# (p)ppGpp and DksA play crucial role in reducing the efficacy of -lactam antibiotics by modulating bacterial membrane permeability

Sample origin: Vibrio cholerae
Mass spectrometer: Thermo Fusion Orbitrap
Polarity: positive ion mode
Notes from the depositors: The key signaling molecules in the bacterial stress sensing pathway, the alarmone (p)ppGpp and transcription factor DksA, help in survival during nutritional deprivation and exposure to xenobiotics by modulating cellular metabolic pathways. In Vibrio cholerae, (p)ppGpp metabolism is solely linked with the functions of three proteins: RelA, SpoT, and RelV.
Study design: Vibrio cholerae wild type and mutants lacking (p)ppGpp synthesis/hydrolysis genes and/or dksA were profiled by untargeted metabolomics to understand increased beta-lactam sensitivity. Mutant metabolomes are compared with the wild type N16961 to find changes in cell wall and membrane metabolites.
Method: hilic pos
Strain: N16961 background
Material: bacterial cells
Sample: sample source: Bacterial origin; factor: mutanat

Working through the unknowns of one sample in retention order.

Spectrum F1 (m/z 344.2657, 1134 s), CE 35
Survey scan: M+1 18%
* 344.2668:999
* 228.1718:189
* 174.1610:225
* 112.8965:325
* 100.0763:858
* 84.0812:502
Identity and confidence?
No confident match or formula.

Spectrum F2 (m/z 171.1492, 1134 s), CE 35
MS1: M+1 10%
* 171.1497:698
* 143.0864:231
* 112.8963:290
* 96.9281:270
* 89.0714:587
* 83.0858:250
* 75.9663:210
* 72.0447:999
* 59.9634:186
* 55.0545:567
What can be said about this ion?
Tentatively 3-Cyclohexyl-1,1-dimethylurea, CN(C)C(=O)NC1CCCCC1 (C9H18N2O, [M+H]+). Confidence 0.58.
Peak assignments: 171.1497: precursor; 89.0714: C3H9N2O+; 83.0858: C6H11+; 72.0447: C3H6NO+; 55.0545: C4H7+
Structure candidates for C9H18N2O [M+H]+, most likely first: 3-Cyclohexyl-1,1-dimethylurea, CN(C)C(=O)NC1CCCCC1 (0.58); N,N,4,4,6-pentamethyl-5,6-dihydro-1,3-oxazin-2-amine, CC1CC(C)(C)N=C(N(C)C)O1 (0.05); something else (0.37)

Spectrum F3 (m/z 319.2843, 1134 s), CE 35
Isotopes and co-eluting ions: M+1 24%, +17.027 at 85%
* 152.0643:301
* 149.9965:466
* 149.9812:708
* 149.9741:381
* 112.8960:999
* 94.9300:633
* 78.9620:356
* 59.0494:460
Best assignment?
Ion formula probably C18H39O4+. Another ion of the same compound would help confirm this. Some main peaks are unassigned, so the spectrum may be mixed.
